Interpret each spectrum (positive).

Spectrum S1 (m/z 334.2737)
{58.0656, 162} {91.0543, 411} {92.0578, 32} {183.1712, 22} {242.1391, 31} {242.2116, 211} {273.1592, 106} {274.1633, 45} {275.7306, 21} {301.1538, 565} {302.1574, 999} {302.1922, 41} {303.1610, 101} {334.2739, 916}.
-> C21H36NO2+; most likely C21H36NO2 as [M]+. No structure assigned. Much of the strong signal is not assigned to this ion. Retention time: 4.4 min.

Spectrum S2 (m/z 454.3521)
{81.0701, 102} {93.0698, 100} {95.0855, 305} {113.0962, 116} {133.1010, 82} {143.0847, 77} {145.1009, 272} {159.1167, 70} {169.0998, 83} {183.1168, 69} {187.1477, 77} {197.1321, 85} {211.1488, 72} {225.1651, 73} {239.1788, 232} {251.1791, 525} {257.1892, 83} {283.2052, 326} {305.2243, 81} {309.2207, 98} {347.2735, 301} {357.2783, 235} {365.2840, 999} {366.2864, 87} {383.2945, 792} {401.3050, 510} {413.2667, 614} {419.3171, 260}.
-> C26H48NO5+; most likely C26H44O5 as [M+NH4]+. No structure assigned. Class: Steroids and steroid derivatives. Confidence 0.86. Retention time: 4.5 min.
Peaks:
- m/z 419.3171 C26H43O4+
- m/z 401.3050 C26H41O3+
- m/z 383.2945 C26H39O2+
- m/z 365.2840 C26H37O+
- m/z 357.2783 C24H37O2+
- m/z 239.1788 C18H23+
- m/z 211.1488 C16H19+
- m/z 197.1321 C15H17+
- m/z 187.1477 C14H19+
- m/z 183.1168 C14H15+
- m/z 159.1167 C12H15+
- m/z 145.1009 C11H13+
- m/z 143.0847 C11H11+
- m/z 133.1010 C10H13+
- m/z 113.0962 C7H13O+
- m/z 95.0855 C7H11+
- m/z 93.0698 C7H9+
- m/z 81.0701 C6H9+

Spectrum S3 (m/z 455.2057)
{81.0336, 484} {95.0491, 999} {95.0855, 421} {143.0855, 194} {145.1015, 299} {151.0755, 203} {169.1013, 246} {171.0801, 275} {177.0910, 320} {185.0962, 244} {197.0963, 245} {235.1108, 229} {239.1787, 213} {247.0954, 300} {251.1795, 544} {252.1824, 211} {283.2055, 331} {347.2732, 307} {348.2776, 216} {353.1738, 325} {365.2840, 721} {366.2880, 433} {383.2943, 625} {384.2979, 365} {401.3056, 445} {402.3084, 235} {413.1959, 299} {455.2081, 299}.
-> Losses from the precursor: C2H2O to 413.1959. Small ions: 169.1013 C13H13+, 151.0755 C9H11O2+, 145.1015 C11H13+, 143.0855 C11H11+, 95.0855 C7H11+, 95.0491 C6H7O+, 81.0336 C5H5O+. Retention time: 4.5 min.

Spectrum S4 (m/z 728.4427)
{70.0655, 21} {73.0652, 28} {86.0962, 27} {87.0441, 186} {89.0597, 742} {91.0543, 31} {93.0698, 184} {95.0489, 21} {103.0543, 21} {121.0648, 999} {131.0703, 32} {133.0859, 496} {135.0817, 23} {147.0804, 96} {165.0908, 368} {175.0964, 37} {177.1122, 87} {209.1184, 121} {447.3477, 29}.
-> Tentatively OCCOCCOCCOCCOCCOCCOCCOCCOCCOCCOCCOCCOCCOCCOc1ccccc1 (C34H62O15, [M+NH4]+). Class: Phenol ethers. Confidence 0.64. Retention time: 4.4 min.
Peaks:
- m/z 177.1122 C8H17O4+
- m/z 165.0908 C10H13O2+
- m/z 147.0804 C10H11O+
- m/z 133.0859 C6H13O3+
- m/z 121.0648 C8H9O+
- m/z 93.0698 C7H9+
- m/z 89.0597 C4H9O2+
- m/z 87.0441 C4H7O2+
Chance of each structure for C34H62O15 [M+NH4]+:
- OCCOCCOCCOCCOCCOCCOCCOCCOCCOCCOCCOCCOCCOCCOc1ccccc1 0.64
- other 0.36

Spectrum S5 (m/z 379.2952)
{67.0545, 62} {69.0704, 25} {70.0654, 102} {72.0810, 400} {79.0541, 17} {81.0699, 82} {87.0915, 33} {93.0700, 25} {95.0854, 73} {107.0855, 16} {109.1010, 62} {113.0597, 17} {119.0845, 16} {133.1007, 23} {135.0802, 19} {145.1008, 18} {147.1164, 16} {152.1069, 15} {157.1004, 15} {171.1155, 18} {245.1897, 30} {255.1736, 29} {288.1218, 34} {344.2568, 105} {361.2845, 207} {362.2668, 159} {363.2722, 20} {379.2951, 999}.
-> C22H39N2O3+; most likely C22H38N2O3 as [M+H]+. No structure assigned. Confidence 0.82. Retention time: 4.5 min.
Peaks:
- m/z 379.2951 precursor
- m/z 361.2845 C22H37N2O2+
- m/z 245.1897 C17H25O+
- m/z 147.1164 C11H15+
- m/z 145.1008 C11H13+
- m/z 135.0802 C9H11O+
- m/z 133.1007 C10H13+
- m/z 113.0597 C6H9O2+
- m/z 109.1010 C8H13+
- m/z 95.0854 C7H11+
- m/z 93.0700 C7H9+
- m/z 87.0915 C4H11N2+
- m/z 81.0699 C6H9+
- m/z 79.0541 C6H7+
- m/z 72.0810 C4H10N+
- m/z 70.0654 C4H8N+
- m/z 69.0704 C5H9+
- m/z 67.0545 C5H7+

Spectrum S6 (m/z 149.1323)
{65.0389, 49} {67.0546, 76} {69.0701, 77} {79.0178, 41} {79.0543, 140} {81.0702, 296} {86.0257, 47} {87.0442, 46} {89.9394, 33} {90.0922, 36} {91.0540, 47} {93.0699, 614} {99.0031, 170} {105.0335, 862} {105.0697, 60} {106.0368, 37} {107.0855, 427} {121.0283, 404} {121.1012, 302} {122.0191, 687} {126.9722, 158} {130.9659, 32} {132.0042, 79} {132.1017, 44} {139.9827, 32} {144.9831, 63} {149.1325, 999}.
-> Ion formula C11H17+; adduct and structure open. Retention time: 4.4 min.

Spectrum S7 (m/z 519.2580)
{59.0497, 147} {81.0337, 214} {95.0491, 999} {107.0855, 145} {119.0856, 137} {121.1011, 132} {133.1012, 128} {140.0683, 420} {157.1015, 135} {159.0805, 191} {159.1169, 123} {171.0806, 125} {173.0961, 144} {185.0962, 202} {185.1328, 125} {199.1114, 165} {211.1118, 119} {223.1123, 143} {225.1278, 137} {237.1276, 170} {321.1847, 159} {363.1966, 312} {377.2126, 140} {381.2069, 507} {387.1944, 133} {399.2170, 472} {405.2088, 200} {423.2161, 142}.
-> Ion formula probably C28H39O9+. Confidence 0.61. Retention time: 4.5 min.
Peaks:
- m/z 423.2161 C26H31O5+
- m/z 399.2170 C24H31O5+
- m/z 387.1944 C26H27O3+
- m/z 381.2069 C24H29O4+
- m/z 377.2126 C25H29O3+
- m/z 321.1847 C22H25O2+
- m/z 237.1276 C17H17O+
- m/z 225.1278 C16H17O+
- m/z 223.1123 C16H15O+
- m/z 211.1118 C15H15O+
- m/z 199.1114 C14H15O+
- m/z 185.1328 C14H17+
- m/z 185.0962 C13H13O+
- m/z 173.0961 C12H13O+
- m/z 171.0806 C12H11O+
- m/z 159.1169 C12H15+
- m/z 159.0805 C11H11O+
- m/z 157.1015 C12H13+
- m/z 133.1012 C10H13+
- m/z 121.1011 C9H13+
- m/z 119.0856 C9H11+
- m/z 107.0855 C8H11+
- m/z 95.0491 C6H7O+
- m/z 81.0337 C5H5O+
- m/z 59.0497 C3H7O+

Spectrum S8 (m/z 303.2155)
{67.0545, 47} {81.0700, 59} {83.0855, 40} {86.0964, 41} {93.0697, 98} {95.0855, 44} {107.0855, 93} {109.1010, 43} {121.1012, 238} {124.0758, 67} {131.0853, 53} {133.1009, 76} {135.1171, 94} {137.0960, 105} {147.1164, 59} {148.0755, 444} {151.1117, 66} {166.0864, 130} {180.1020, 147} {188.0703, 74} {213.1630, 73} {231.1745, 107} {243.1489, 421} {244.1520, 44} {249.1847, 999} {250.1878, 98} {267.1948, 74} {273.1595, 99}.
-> Ion formula probably C16H31O5+. Confidence 0.50. Retention time: 4.5 min.
Peaks:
- m/z 267.1948 C16H27O3+
- m/z 249.1847 C16H25O2+
- m/z 231.1745 C16H23O+
- m/z 213.1630 C16H21+
- m/z 151.1117 C10H15O+
- m/z 147.1164 C11H15+
- m/z 137.0960 C9H13O+
- m/z 135.1171 C10H15+
- m/z 133.1009 C10H13+
- m/z 131.0853 C10H11+
- m/z 121.1012 C9H13+
- m/z 109.1010 C8H13+
- m/z 107.0855 C8H11+
- m/z 95.0855 C7H11+
- m/z 93.0697 C7H9+
- m/z 83.0855 C6H11+
- m/z 81.0700 C6H9+
- m/z 67.0545 C5H7+

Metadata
Organism or sample type: Homo sapiens
MS platform: Q Exactive
Study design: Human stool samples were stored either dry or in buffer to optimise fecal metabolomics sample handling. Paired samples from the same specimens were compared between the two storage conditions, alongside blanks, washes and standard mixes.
Material: stool
Treatment: stored in buffer
Method: C18 RP UHPLC positive, Q Exactive
Dataset: Neurogerm Core buffer-stored samples.
Tags: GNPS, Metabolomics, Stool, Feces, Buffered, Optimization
